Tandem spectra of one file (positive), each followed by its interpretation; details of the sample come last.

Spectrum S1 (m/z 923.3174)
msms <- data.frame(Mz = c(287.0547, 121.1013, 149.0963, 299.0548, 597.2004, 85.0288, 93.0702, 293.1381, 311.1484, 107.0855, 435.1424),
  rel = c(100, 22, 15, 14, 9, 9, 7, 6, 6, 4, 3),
  annotation = c("C15H11O6+", "C9H13+", "C10H13O+", "C16H11O6+", "C24H37O17+", "C4H5O2+", "C7H9+", "C16H21O5+", "C16H23O6+", NA, NA))
Interpretation: Tentatively C=CC(C)(O)CCC=C(C)C(=O)OC1C(O)C(C)OC(Oc2cc(O)c3c(=O)c(OC4OC(CO)C(O)C(O)C4OC4OC(CO)C(O)C(O)C4O)c(-c4ccc(O)cc4)oc3c2)C1O or a related isomer (C43H54O22, [M+H]+). Confidence 0.52. Retention time: 4.9 min.
Possible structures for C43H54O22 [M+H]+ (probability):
- C=CC(C)(O)CCC=C(C)C(=O)OC1C(O)C(C)OC(Oc2cc(O)c3c(=O)c(OC4OC(CO)C(O)C(O)C4OC4OC(CO)C(O)C(O)C4O)c(-c4ccc(O)cc4)oc3c2)C1O: 0.12
- C=CC(C)(O)CCC=C(C)C(=O)OC1C(Oc2cc(O)c3c(=O)c(OC4OC(CO)C(O)C(O)C4OC4OC(CO)C(O)C(O)C4O)c(-c4ccc(O)cc4)oc3c2)OC(C)C(O)C1O: 0.04
- none of these: 0.84

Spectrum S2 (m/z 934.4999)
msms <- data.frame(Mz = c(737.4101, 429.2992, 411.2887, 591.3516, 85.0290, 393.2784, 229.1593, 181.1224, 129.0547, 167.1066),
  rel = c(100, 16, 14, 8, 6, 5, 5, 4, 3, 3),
  annotation = c("C39H61O13+ loss of C6H15NO6", "C27H41O4+", "C27H39O3+", "C33H51O9+", "C4H5O2+", "C27H37O2+", "C16H21O+", "C11H17O2+", NA, NA))
Interpretation: C45H76NO19+; most likely C45H72O19 as [M+NH4]+. No structure assigned. Confidence 0.78. Retention time: 4.9 min.
Possible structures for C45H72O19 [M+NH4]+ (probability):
- CC(CCC1(O)OC2CC3C4CC=C5CC(OC6OC(C)C(OC7OC(CO)C(O)C(O)C7O)C(O)C6O)CCC5(C)C4CC(=O)C3(C)C2C1C)COC1OC(CO)C(O)C(O)C1O: 0.17
- C=C(CCC1(O)OC2CC3C4CC=C5CC(OC6OC(CO)C(OC7OC(C)C(O)C(O)C7O)C(O)C6O)CC(O)C5(C)C4CCC3(C)C2C1C)COC1OC(CO)C(O)C(O)C1O: 0.13
- CC1COC2(CC1O)OC1CC3C4CC=C5CC(OC6OC(CO)C(O)C(OC7OC(CO)C(O)C(O)C7O)C6OC6OC(C)C(O)C(O)C6O)CCC5(C)C4CCC3(C)C1(O)C2C: 0.12
- CC1OC(OC2C(OC3CCC4(C)C(=CCC5C4CCC4(C)C5CC5OC6(CCC(CO)CO6)C(C)C54O)C3)OC(CO)C(OC3OC(CO)C(O)C(O)C3O)C2O)C(O)C(O)C1O: 0.08
- CC1CCC2(OC1)OC1CC3(O)C4CC=C5CC(OC6OC(CO)C(O)C(OC7OC(CO)C(O)C(O)C7OC7OC(C)C(O)C(O)C7O)C6O)CCC5(C)C4CCC3(C)C1(O)C2C: 0.05
- none of these: 0.45

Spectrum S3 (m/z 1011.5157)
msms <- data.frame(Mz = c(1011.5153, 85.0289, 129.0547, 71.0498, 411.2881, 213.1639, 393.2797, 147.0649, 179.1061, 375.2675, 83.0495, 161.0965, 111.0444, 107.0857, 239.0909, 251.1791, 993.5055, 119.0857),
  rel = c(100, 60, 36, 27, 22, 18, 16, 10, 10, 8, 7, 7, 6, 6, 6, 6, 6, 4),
  annotation = c("precursor", "C4H5O2+", "C6H9O3+", "C4H7O+", "C27H39O3+", "C16H21+", "C27H37O2+", "C6H11O4+", "C11H15O2+", "C27H35O+", "C5H7O+", "C11H13O+", "C6H7O2+", "C8H11+", "C12H15O5+", "C19H23+", "C51H77O19+ loss of H2O", "C9H11+"))
Interpretation: Tentatively CC1COC2(CC1O)OC1CC3C4CC=C5CC(OC6OC(CO)C(OC7OC(C)C(OC8OC(CO)C(O)C(O)C8O)C(O)C7O)C(O)C6OC6OC(C)C(O)C(O)C6O)CCC5(C)C4CCC3(C)C1C2C or a related isomer (C51H82O22, [M+H-2H2O]+). Confidence 0.51. Retention time: 4.9 min.

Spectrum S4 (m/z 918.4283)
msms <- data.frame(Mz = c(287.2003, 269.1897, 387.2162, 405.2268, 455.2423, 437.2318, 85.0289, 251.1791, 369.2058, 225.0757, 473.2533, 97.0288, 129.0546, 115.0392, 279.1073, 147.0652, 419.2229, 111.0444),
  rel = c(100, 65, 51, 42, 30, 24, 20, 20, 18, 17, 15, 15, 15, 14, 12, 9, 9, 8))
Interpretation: Low-mass fragments fit 147.0652 C6H11O4+, 129.0546 C6H9O3+, 115.0392 C5H7O3+, 111.0444 C6H7O2+, 97.0288 C5H5O2+, 85.0289 C4H5O2+. No confident formula. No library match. Retention time: 4.9 min.

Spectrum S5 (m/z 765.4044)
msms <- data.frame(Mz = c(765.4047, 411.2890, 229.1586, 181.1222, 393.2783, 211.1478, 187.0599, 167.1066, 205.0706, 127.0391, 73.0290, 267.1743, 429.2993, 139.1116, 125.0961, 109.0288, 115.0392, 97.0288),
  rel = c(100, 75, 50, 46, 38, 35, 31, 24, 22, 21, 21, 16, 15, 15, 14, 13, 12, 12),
  annotation = c("precursor", "C27H39O3+", "C16H21O+", "C11H17O2+", "C27H37O2+", "C16H19+", "C8H11O5+", "C10H15O2+", "C8H13O6+", "C6H7O3+", "C3H5O2+", "C19H23O+", "C27H41O4+", "C9H15O+", "C8H13O+", "C6H5O2+", "C5H7O3+", "C5H5O2+"))
Interpretation: C40H61O14+; most likely C40H60O14 as [M+H]+. No structure assigned. Class: Steroids and steroid derivatives. Confidence 0.82. Retention time: 5.1 min.

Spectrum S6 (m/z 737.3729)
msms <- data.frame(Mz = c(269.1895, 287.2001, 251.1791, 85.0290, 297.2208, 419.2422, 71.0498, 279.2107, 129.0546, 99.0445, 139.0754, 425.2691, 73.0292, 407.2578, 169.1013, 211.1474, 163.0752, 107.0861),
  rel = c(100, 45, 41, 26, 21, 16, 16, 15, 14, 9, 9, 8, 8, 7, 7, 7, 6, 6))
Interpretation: Tentative formulas, best first: C38H57O14+ (score 0.57, explains 91%). If right, neutral C38H56O14, [M+H]+. Under C38H57O14+: fragments: 425.2691 C27H37O4+, 419.2422 C24H35O6+, 407.2578 C27H35O3+, 297.2208 C21H29O+, 287.2001 C19H27O2+, 279.2107 C21H27+, 269.1895 C19H25O+, 251.1791 C19H23+, 211.1474 C16H19+, 169.1013 C13H13+, 163.0752 C10H11O2+, 139.0754 C8H11O2+, 129.0546 C6H9O3+, 107.0861 C8H11+, 99.0445 C5H7O2+, 85.0290 C4H5O2+, 73.0292 C3H5O2+, 71.0498 C4H7O+. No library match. Retention time: 5.1 min.

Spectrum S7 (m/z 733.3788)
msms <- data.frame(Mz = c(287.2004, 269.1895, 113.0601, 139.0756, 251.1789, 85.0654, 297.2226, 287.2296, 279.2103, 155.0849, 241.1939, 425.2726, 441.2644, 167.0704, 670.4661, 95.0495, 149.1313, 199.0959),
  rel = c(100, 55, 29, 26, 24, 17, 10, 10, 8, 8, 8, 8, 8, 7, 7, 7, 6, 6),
  annotation = c("C19H27O2+", "C19H25O+", "C6H9O2+", "C8H11O2+", "C19H23+", "C5H9O+", NA, NA, "C21H27+", "C12H11+", NA, NA, "C27H37O5+", "C9H11O3+", NA, "C6H7O+", NA, "C10H15O4+"))
Interpretation: Best ion formula, uncertain: C39H57O13+. Confidence 0.54. Retention time: 5.1 min.

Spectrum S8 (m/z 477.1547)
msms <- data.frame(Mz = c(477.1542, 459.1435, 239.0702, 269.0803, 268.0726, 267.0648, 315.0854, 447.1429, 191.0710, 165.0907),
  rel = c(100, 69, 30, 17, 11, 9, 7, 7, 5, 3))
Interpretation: Neutral losses: H2O to 459.1435. No confident formula. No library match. Retention time: 5.2 min.

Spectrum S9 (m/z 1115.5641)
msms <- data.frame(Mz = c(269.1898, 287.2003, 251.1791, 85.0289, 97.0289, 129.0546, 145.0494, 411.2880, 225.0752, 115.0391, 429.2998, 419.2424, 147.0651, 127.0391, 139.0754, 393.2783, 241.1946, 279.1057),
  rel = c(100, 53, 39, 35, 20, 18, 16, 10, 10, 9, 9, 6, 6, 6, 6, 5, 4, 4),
  annotation = c("C19H25O+", "C19H27O2+", "C19H23+", "C4H5O2+", "C5H5O2+", "C6H9O3+", "C6H9O4+", "C27H39O3+", "C11H13O5+", "C5H7O3+", "C27H41O4+", "C24H35O6+", "C6H11O4+", "C6H7O3+", "C8H11O2+", "C27H37O2+", "C18H25+", NA))
Interpretation: Best ion formula, uncertain: C55H87O23+. This ion alone may not settle the call. Confidence 0.86. Retention time: 5.2 min.

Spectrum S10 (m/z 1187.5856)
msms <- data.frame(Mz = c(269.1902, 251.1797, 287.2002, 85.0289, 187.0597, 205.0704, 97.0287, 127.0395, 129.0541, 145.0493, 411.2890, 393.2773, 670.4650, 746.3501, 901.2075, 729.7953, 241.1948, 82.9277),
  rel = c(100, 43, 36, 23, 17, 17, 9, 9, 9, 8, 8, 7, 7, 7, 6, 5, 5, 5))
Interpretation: Low-mass fragments fit 127.0395 C6H7O3+, 97.0287 C5H5O2+, 85.0289 C4H5O2+. No confident formula. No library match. Retention time: 5.3 min.

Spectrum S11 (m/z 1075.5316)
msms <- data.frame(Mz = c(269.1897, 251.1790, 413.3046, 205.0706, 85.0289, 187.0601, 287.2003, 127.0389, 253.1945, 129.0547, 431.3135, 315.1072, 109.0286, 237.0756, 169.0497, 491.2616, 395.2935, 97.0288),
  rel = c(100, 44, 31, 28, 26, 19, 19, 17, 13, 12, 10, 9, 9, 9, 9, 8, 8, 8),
  annotation = c("C19H25O+", "C19H23+", "C27H41O3+", "C8H13O6+", "C4H5O2+", "C8H11O5+", "C19H27O2+", "C6H7O3+", "C19H25+", "C6H9O3+", NA, "C14H19O8+", "C6H5O2+", "C12H13O5+", "C8H9O4+", NA, "C27H39O2+", "C5H5O2+"))
Interpretation: C52H83O23+; most likely C52H82O23 as [M+H]+. No structure assigned. Confidence 0.87. Retention time: 5.4 min.

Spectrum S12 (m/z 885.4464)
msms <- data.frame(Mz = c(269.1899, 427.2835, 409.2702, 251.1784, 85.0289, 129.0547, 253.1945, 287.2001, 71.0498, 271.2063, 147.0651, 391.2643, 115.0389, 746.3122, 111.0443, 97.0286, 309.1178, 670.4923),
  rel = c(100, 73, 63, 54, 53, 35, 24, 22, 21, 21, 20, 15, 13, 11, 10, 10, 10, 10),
  annotation = c("C19H25O+", "C27H39O4+", NA, "C19H23+", "C4H5O2+", "C6H9O3+", "C19H25+", "C19H27O2+", "C4H7O+", "C19H27O+", "C6H11O4+", "C27H35O2+", "C5H7O3+", NA, "C6H7O2+", "C5H5O2+", "C12H21O9+", NA))
Interpretation: C44H69O18+; most likely C44H68O18 as [M+H]+. No structure assigned. Confidence 0.76. Retention time: 5.4 min.

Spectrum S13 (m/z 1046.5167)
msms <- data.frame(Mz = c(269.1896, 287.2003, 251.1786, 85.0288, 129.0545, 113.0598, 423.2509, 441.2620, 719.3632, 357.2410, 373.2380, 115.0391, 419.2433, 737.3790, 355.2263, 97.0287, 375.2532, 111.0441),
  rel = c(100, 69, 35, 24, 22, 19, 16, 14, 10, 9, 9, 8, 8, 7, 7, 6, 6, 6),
  annotation = c("C19H25O+", "C19H27O2+", "C19H23+", "C4H5O2+", "C6H9O3+", "C6H9O2+", NA, "C27H37O5+", "C38H55O13+", NA, "C23H33O4+", "C5H7O3+", "C24H35O6+", "C31H61O19+", "C23H31O3+", "C5H5O2+", "C23H35O4+", "C6H7O2+"))
Interpretation: C50H80NO22+; most likely C50H76O22 as [M+NH4]+. No structure assigned. Confidence 0.76. Retention time: 5.6 min.

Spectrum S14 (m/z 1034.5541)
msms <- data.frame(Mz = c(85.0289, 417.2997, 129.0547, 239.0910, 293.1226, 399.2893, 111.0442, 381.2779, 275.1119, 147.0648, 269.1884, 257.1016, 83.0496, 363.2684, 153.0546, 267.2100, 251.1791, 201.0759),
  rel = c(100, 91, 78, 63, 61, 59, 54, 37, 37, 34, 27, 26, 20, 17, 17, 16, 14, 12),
  annotation = c("C4H5O2+", "C26H41O4+", "C6H9O3+", "C12H15O5+", "C12H21O8+", "C26H39O3+", "C6H7O2+", "C26H37O2+", "C12H19O7+", "C6H11O4+", NA, "C12H17O6+", "C5H7O+", "C26H35O+", "C8H9O3+", "C20H27+", "C19H23+", "C9H13O5+"))
Interpretation: C50H84NO21+; most likely C50H80O21 as [M+NH4]+. No structure assigned. Confidence 0.96. Retention time: 5.7 min.
Possible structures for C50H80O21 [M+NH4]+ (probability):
- CC1OC(OC2C(C)OC(OC3C(CO)OC(OC4CCC5(C)C(=CCC6C5CCC5(C)C6CC6OC7(CCCCO7)C(C)C65O)C4)C(OC4OC(C)C(O)C(O)C4O)C3O)C(O)C2O)C(O)C(O)C1O (in silico): 0.11
- CC1OC(OC2C(C)OC(OC3C(C)OC(OC4C(OC5CCC6(C)C(=CCC7C6CCC6(C)C7CC7OC8(CCCCO8)C(C)C76O)C5)OC(CO)C(O)C4O)C(O)C3O)C(O)C2O)C(O)C(O)C1O: 0.09
- COC1OC(OC2CCC3(C)C(=CCC4C3CCC3(C)C4CC4OC5(CCC(C)CO5)C(O)C43)C2)C(O)C(O)C1OC1OC(C)C(OC2OC(C)C(O)C(O)C2O)C(OC2OC(C)C(O)C(O)C2O)C1O: 0.09
- none of these: 0.71

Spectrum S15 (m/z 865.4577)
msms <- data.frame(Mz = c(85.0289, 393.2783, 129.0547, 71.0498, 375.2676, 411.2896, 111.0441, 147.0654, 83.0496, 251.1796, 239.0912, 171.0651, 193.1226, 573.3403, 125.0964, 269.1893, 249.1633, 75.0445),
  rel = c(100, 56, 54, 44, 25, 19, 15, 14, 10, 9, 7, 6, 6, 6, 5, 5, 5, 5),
  annotation = c("C4H5O2+", "C27H37O2+", "C6H9O3+", "C4H7O+", "C27H35O+", "C27H39O3+", "C6H7O2+", "C6H11O4+", "C5H7O+", "C19H23+", "C12H15O5+", "C8H11O4+", "C12H17O2+", "C33H49O8+", "C8H13O+", "C19H25O+", "C19H21+", "C3H7O2+"))
Interpretation: Best ion formula, uncertain: C45H69O16+. Confidence 0.77. Retention time: 5.8 min.

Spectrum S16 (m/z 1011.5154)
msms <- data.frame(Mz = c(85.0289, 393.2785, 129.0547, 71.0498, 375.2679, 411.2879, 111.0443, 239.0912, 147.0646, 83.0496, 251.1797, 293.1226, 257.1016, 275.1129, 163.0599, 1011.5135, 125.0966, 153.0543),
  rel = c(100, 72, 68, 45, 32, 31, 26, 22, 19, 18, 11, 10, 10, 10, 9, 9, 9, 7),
  annotation = c("C4H5O2+", "C27H37O2+", "C6H9O3+", "C4H7O+", "C27H35O+", "C27H39O3+", "C6H7O2+", "C12H15O5+", "C6H11O4+", "C5H7O+", "C19H23+", "C12H21O8+", "C12H17O6+", "C12H19O7+", "C6H11O5+", "precursor", "C8H13O+", "C8H9O3+"))
Interpretation: Tentatively CC1COC2(CC1O)OC1CC3C4CC=C5CC(OC6OC(CO)C(OC7OC(C)C(OC8OC(CO)C(O)C(O)C8O)C(O)C7O)C(O)C6OC6OC(C)C(O)C(O)C6O)CCC5(C)C4CCC3(C)C1C2C or a related isomer (C51H82O22, [M+H-2H2O]+). Confidence 0.51. Retention time: 5.8 min.

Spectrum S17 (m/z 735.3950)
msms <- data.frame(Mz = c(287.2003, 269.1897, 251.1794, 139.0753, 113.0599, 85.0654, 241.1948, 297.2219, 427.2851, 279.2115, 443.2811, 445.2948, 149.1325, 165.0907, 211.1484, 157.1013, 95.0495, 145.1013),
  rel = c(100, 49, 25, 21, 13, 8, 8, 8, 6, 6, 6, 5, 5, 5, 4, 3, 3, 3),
  annotation = c("C19H27O2+", "C19H25O+", "C19H23+", "C8H11O2+", "C6H9O2+", "C5H9O+", "C18H25+", "C21H29O+", "C27H39O4+", "C21H27+", NA, "C27H41O5+", "C11H17+", "C10H13O2+", NA, NA, NA, NA))
Interpretation: Best ion formula, uncertain: C39H59O13+. Confidence 0.64. Retention time: 5.9 min.

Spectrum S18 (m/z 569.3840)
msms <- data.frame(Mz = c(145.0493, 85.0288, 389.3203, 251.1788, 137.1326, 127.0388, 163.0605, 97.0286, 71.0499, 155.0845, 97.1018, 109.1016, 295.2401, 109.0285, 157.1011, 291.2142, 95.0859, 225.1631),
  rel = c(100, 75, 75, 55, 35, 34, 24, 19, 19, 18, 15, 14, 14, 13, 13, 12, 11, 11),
  annotation = c("C6H9O4+", "C4H5O2+", "C29H41+ loss of C6H12O6", "C19H23+", "C10H17+", "C6H7O3+", "C6H11O5+", "C5H5O2+", "C4H7O+", "C12H11+", "C7H13+", "C8H13+", NA, "C6H5O2+", "C12H13+", NA, "C7H11+", "C17H21+"))
Interpretation: Best ion formula, uncertain: C35H53O6+. Confidence 0.63. Retention time: 5.9 min.

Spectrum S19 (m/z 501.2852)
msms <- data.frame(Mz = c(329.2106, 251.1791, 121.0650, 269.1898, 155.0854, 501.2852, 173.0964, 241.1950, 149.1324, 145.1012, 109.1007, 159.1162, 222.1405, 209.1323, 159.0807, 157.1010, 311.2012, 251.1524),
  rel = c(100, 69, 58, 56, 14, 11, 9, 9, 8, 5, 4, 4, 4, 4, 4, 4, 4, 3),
  annotation = c("C21H29O3+ loss of C8H12O4", "C19H23+", "C8H9O+", "C19H25O+", "C12H11+", "precursor", "C12H13O+", "C18H25+", "C11H17+", "C11H13+", "C8H13+", "C12H15+", NA, NA, NA, NA, NA, NA))
Interpretation: Best ion formula, uncertain: C29H41O7+. Confidence 0.78. Retention time: 6.1 min.

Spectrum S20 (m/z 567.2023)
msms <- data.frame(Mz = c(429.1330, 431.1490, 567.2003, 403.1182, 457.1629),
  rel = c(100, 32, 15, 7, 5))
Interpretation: Tentative formulas, best first: C34H31O8+ (score 0.16, explains 95%). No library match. Retention time: 6.1 min.

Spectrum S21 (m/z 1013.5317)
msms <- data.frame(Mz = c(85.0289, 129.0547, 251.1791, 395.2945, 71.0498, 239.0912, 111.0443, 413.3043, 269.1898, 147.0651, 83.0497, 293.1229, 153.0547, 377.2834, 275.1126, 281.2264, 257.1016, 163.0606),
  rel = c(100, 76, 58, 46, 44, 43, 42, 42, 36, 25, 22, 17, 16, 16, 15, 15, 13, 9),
  annotation = c("C4H5O2+", "C6H9O3+", "C19H23+", "C27H39O2+", "C4H7O+", "C12H15O5+", "C6H7O2+", "C27H41O3+", "C19H25O+", "C6H11O4+", "C5H7O+", "C12H21O8+", "C8H9O3+", "C27H37O+", "C12H19O7+", "C21H29+", "C12H17O6+", "C6H11O5+"))
Interpretation: Tentatively CC1CCC2(OC1)OC1CC3C4CC=C5CC(OC6OC(CO)C(O)C(O)C6OC6OC(C)C(OC7OC(C)C(OC8OC(C)C(O)C(O)C8O)C(O)C7O)C(O)C6O)CCC5(C)C4CCC3(C)C1(O)C2C or a related isomer (C51H82O21, [M+H-H2O]+). Confidence 0.52. Retention time: 6.2 min.

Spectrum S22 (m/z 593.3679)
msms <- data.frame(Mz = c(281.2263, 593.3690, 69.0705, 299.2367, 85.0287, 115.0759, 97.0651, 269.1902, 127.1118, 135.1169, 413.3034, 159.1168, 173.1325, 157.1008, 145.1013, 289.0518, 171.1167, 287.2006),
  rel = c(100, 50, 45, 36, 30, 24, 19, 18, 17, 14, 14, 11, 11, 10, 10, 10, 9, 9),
  annotation = c("C21H29+", "precursor", "C5H9+", "C21H31O+", "C4H5O2+", "C6H11O2+", "C6H9O+", "C19H25O+", "C8H15O+", "C10H15+", "C27H41O3+ loss of C6H12O6", "C12H15+", "C13H17+", "C12H13+", "C11H13+", NA, "C13H15+", "C19H27O2+"))
Interpretation: C33H53O9+; most likely C33H52O9 as [M+H]+. No structure assigned. Confidence 0.74. Retention time: 6.2 min.

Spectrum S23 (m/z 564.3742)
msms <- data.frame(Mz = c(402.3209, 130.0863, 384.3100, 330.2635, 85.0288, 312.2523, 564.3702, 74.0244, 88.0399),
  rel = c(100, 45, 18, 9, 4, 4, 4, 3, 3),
  annotation = c("C22H44NO5+ loss of C6H10O5", "C6H12NO2+", "C22H42NO4+ loss of C6H12O6", "C18H36NO4+", NA, NA, "precursor", NA, NA))
Interpretation: Best ion formula, uncertain: C28H54NO10+. Confidence 0.84. Retention time: 6.2 min.

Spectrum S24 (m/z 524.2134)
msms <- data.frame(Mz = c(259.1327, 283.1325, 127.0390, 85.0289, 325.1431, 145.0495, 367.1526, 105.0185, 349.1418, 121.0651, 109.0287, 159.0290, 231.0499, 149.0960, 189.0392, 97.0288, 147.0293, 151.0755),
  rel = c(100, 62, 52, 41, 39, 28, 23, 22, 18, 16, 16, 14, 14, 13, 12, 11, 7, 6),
  annotation = c("C16H19O3+", "C18H19O3+", "C6H7O3+", "C4H5O2+", "C20H21O4+ loss of C5H13NO7", "C6H9O4+", NA, "C3H5O4+", NA, "C8H9O+", "C6H5O2+", "C6H7O5+", "C9H11O7+", "C10H13O+", "C7H9O6+", "C5H5O2+", "C5H7O5+", "C9H11O2+"))
Interpretation: Best ion formula, uncertain: C25H34NO11+. Confidence 0.51. Retention time: 6.4 min.

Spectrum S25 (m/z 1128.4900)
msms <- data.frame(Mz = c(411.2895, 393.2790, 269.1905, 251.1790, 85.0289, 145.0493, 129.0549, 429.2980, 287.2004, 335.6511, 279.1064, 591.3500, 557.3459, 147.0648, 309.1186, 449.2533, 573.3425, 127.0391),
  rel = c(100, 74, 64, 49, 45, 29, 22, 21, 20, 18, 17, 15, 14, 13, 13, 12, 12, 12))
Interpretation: Low-mass fragments fit 129.0549 C6H9O3+, 127.0391 C6H7O3+, 85.0289 C4H5O2+. No confident formula. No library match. Retention time: 6.5 min.

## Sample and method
Source: Arisaema triphyllum
Acquired on: Orbitrap Fusion
Sample: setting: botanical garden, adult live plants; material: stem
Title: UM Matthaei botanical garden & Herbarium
